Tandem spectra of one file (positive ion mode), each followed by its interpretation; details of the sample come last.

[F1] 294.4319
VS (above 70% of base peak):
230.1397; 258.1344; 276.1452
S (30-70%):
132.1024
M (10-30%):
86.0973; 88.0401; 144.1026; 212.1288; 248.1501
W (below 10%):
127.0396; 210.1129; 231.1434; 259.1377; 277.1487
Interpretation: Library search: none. No formula scored well. Low-mass fragments fit 88.0401 C3H6NO2+, 86.0973 C5H12N+. Eluted at 262 s.

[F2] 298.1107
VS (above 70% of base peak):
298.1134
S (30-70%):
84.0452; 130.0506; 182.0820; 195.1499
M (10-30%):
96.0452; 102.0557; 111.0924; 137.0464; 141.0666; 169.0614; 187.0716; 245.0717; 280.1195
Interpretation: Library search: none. No formula scored well. Low-mass fragments fit 137.0464 C5H5N4O+, 130.0506 C5H8NO3+, 102.0557 C4H8NO2+, 96.0452 C5H6NO+, 84.0452 C4H6NO+. Eluted at 264 s.

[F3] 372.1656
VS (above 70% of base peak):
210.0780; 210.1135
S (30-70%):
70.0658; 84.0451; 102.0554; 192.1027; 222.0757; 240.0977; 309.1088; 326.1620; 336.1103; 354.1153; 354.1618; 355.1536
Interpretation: Ion formula probably C17H26NO8+. Eluted at 265 s.
Annotated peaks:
  m/z 326.1620 C16H24NO6+ (loss of CH2O2)
  m/z 210.1135 C11H16NO3+ (loss of C6H10O5)
  m/z 210.0780 C10H12NO4+ (loss of C7H14O4)
  m/z 192.1027 C11H14NO2+ (loss of C6H12O6)
  m/z 102.0554 C4H8NO2+
  m/z 84.0451 C4H6NO+
  m/z 70.0658 C4H8N+

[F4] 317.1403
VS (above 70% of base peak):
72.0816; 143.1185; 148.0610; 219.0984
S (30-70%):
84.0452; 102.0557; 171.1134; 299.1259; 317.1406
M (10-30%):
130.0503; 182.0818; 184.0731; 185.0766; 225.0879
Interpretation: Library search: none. No formula scored well. Low-mass fragments fit 102.0557 C4H8NO2+, 84.0452 C4H6NO+, 72.0816 C4H10N+. Eluted at 265 s.

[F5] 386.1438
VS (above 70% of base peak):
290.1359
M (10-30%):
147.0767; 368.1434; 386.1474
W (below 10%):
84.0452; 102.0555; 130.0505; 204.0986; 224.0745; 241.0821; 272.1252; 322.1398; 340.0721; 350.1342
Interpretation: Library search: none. No formula scored well. Low-mass fragments fit 147.0767 C5H11N2O3+, 130.0505 C5H8NO3+, 84.0452 C4H6NO+. Eluted at 266 s.

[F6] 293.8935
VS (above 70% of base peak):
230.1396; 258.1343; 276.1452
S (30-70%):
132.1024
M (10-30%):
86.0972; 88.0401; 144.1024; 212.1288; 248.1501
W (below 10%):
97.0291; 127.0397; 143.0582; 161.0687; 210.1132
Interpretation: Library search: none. No formula scored well. Low-mass fragments fit 88.0401 C3H6NO2+, 86.0972 C5H12N+. Eluted at 268 s.

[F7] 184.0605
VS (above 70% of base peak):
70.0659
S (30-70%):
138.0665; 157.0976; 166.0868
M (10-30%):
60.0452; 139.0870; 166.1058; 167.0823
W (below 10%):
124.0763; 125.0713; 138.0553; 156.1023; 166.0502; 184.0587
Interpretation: Ion C8H10NO4+, likely [M+H]+ of C8H9NO4; structure open. Eluted at 269 s.

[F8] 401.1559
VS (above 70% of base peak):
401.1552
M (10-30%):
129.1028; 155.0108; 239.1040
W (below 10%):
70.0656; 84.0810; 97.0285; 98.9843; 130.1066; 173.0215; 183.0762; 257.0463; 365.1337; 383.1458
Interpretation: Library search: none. No formula scored well. Mass differences fit C6H10O5 to 239.1040. Low-mass fragments fit 129.1028 C6H13N2O+, 84.0810 C5H10N+, 70.0656 C4H8N+. Eluted at 269 s.

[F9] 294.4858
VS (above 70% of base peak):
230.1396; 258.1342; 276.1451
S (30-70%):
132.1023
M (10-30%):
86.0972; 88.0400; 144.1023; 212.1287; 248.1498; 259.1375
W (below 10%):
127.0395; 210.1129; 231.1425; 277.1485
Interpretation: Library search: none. No formula scored well. Low-mass fragments fit 88.0400 C3H6NO2+, 86.0972 C5H12N+. Eluted at 269 s.

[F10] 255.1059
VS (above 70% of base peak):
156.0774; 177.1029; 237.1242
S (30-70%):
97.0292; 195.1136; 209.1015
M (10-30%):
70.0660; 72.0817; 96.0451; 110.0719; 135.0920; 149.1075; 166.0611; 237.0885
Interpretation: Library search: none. No formula scored well. Mass differences fit CH2O2 to 209.1015. Low-mass fragments fit 156.0774 C6H10N3O2+, 110.0719 C5H8N3+, 97.0292 C5H5O2+, 96.0451 C5H6NO+, 72.0817 C4H10N+, 70.0660 C4H8N+. Eluted at 270 s.

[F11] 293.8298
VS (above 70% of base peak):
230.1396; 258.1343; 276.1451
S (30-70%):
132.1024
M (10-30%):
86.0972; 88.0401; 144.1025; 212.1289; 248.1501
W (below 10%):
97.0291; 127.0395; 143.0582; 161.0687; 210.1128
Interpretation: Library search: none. No formula scored well. Low-mass fragments fit 88.0401 C3H6NO2+, 86.0972 C5H12N+. Eluted at 271 s.

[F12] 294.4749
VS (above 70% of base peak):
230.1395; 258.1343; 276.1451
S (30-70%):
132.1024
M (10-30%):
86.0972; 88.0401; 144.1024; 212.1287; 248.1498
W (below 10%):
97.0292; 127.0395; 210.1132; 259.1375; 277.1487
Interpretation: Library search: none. No formula scored well. Low-mass fragments fit 88.0401 C3H6NO2+, 86.0972 C5H12N+. Eluted at 272 s.

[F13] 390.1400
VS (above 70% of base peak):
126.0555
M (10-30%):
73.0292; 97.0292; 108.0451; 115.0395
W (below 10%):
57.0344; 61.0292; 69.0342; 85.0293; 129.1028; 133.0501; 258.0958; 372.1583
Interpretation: Ion C16H24NO10+, likely [M+H]+ of C16H23NO10; structure open. Eluted at 273 s.
Annotated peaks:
  m/z 133.0501 C5H9O4+
  m/z 126.0555 C6H8NO2+
  m/z 115.0395 C5H7O3+
  m/z 108.0451 C6H6NO+
  m/z 97.0292 C5H5O2+
  m/z 85.0293 C4H5O2+
  m/z 73.0292 C3H5O2+
  m/z 61.0292 C2H5O2+
  m/z 57.0344 C3H5O+

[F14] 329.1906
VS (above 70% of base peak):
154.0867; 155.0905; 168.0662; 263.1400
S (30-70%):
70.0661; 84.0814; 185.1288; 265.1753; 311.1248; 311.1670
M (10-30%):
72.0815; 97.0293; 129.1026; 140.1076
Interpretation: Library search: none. No formula scored well. Mass differences fit CH2O2 + H2O to 265.1753. Low-mass fragments fit 168.0662 C8H10NO3+, 154.0867 C8H12NO2+, 140.1076 C8H14NO+, 129.1026 C6H13N2O+, 97.0293 C5H5O2+, 84.0814 C5H10N+, 72.0815 C4H10N+, 70.0661 C4H8N+. Eluted at 273 s.

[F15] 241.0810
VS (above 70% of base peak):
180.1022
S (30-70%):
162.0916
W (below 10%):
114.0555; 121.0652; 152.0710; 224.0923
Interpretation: Ion formula probably C10H13N2O5+. Possibly formed in the source. Some main peaks are unassigned, so the spectrum may be mixed. Eluted at 273 s.

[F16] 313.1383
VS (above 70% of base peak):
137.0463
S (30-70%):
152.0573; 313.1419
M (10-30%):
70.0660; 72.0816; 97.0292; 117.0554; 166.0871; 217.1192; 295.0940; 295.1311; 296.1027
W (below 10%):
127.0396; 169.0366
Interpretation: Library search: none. No formula scored well. Low-mass fragments fit 137.0463 C5H5N4O+, 127.0396 C6H7O3+, 117.0554 C5H9O3+, 97.0292 C5H5O2+, 72.0816 C4H10N+, 70.0660 C4H8N+. Eluted at 273 s.

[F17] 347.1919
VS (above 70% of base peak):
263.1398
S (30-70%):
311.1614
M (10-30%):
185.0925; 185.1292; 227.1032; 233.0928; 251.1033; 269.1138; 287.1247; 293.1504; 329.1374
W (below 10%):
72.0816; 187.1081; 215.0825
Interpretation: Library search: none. No formula scored well. Low-mass fragments fit 72.0816 C4H10N+. Eluted at 273 s.

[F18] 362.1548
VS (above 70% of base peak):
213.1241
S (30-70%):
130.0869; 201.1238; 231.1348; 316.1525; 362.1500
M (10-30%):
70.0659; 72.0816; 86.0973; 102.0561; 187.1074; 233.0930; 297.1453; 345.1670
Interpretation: Ion C14H24N3O8+, likely [M+H]+ of C14H23N3O8; structure open. Eluted at 274 s.
Annotated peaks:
  m/z 316.1525 C13H22N3O6+ (loss of CH2O2)
  m/z 233.0930 C12H13N2O3+ (loss of C2H11NO5)
  m/z 231.1348 C10H19N2O4+ (loss of C4H5NO4)
  m/z 213.1241 C10H17N2O3+ (loss of C4H7NO5)
  m/z 201.1238 C9H17N2O3+ (loss of C5H7NO5)
  m/z 130.0869 C6H12NO2+
  m/z 102.0561 C4H8NO2+
  m/z 86.0973 C5H12N+
  m/z 72.0816 C4H10N+
  m/z 70.0659 C4H8N+

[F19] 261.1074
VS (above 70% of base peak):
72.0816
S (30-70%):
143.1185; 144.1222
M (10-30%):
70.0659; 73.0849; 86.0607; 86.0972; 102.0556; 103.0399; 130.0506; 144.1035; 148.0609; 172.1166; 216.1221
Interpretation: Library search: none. No formula scored well. Low-mass fragments fit 143.1185 C7H15N2O+, 130.0506 C5H8NO3+, 103.0399 C4H7O3+, 102.0556 C4H8NO2+, 86.0972 C5H12N+, 86.0607 C4H8NO+, 72.0816 C4H10N+, 70.0659 C4H8N+. Eluted at 274 s.

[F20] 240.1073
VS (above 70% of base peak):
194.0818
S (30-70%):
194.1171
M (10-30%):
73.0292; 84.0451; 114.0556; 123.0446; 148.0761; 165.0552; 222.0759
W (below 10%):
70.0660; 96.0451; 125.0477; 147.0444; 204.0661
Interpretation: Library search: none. No formula scored well. Low-mass fragments fit 123.0446 C7H7O2+, 114.0556 C5H8NO2+, 96.0451 C5H6NO+, 84.0451 C4H6NO+, 73.0292 C3H5O2+, 70.0660 C4H8N+. Eluted at 275 s.

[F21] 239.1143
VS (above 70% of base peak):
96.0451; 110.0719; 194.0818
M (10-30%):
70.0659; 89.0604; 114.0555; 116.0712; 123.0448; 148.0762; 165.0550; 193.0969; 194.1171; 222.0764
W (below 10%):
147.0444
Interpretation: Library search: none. Tentative formulas, best first: C10H15N4O3+ (score 0.14, explains 89%). Mass differences fit C5H7NO3 to 110.0719. Low-mass fragments fit 116.0712 C5H10NO2+, 114.0555 C5H8NO2+, 110.0719 C5H8N3+, 96.0451 C5H6NO+, 89.0604 C4H9O2+, 70.0659 C4H8N+. Eluted at 275 s.

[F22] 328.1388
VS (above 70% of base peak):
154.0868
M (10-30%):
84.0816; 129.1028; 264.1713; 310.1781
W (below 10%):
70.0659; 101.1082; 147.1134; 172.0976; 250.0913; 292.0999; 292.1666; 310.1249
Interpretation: Ion formula probably C15H22NO7+. Another ion of the same compound would help confirm this. Eluted at 276 s.
Annotated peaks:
  m/z 154.0868 C8H12NO2+ (loss of C7H10O5)
  m/z 84.0816 C5H10N+
  m/z 70.0659 C4H8N+

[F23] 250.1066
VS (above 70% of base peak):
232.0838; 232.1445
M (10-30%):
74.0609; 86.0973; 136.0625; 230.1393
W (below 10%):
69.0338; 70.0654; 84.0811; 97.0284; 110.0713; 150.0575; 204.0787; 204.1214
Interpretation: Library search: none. No formula scored well. Low-mass fragments fit 136.0625 C5H6N5+, 86.0973 C5H12N+, 84.0811 C5H10N+, 74.0609 C3H8NO+, 70.0654 C4H8N+, 69.0338 C4H5O+. Eluted at 276 s.

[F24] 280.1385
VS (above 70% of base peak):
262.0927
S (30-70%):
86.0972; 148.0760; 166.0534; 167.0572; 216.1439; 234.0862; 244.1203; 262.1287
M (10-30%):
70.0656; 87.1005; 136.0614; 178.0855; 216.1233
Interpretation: Ion formula probably C11H22NO7+. Eluted at 277 s.

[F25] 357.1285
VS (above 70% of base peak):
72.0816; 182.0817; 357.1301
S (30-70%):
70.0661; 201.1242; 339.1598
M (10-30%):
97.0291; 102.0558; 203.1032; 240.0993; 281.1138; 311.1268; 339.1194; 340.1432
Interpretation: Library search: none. Tentative formulas, best first: C15H21N2O8+ (score 0.74, explains 78%). Top candidate: [M+H]+ of C15H20N2O8. Assuming C15H21N2O8+: main product ions: 339.1194 C15H19N2O7+, 281.1138 C13H17N2O5+, 203.1032 C8H15N2O4+, 201.1242 C9H17N2O3+, 182.0817 C9H12NO3+, 102.0558 C4H8NO2+, 97.0291 C5H5O2+, 72.0816 C4H10N+, 70.0661 C4H8N+. Mass differences fit H2O to 339.1194. Eluted at 278 s.

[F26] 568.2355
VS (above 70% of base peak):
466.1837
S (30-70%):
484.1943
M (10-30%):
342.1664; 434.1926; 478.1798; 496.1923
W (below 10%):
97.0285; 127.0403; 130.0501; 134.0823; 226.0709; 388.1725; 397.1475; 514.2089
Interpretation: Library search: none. No formula scored well. Low-mass fragments fit 130.0501 C5H8NO3+, 97.0285 C5H5O2+. Eluted at 279 s.

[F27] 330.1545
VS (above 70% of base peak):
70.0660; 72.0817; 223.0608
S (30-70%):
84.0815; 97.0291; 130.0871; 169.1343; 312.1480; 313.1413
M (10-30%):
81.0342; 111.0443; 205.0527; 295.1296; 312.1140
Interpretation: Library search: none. Tentative formulas, best first: C15H24NO7+ (score 0.39, explains 51%). Low-mass fragments fit 169.1343 C9H17N2O+, 130.0871 C6H12NO2+, 111.0443 C6H7O2+, 97.0291 C5H5O2+, 84.0815 C5H10N+, 81.0342 C5H5O+, 72.0817 C4H10N+, 70.0660 C4H8N+. Eluted at 280 s.

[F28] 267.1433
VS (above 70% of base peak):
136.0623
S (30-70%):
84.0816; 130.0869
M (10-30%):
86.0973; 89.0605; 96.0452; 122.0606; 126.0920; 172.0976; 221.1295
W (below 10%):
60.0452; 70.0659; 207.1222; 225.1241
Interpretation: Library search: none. No formula scored well. Low-mass fragments fit 172.0976 C8H14NO3+, 130.0869 C6H12NO2+, 126.0920 C7H12NO+, 96.0452 C5H6NO+, 89.0605 C4H9O2+, 86.0973 C5H12N+, 84.0816 C5H10N+, 70.0659 C4H8N+, 60.0452 C2H6NO+. Eluted at 280 s.

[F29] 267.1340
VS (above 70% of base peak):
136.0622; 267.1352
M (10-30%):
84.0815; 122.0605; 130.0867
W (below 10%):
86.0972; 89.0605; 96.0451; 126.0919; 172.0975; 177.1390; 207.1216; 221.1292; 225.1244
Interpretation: Ion formula probably C13H19N2O4+. This scan alone may not settle the call. Eluted at 281 s.

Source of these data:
Source given for the study: cereal vinegar sediment (food)
Acquired on: Q Exactive HF-X
Run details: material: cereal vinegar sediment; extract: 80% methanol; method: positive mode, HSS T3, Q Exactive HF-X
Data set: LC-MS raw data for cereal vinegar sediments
Tags: cereal vinegar sediment, LC-MS
Repository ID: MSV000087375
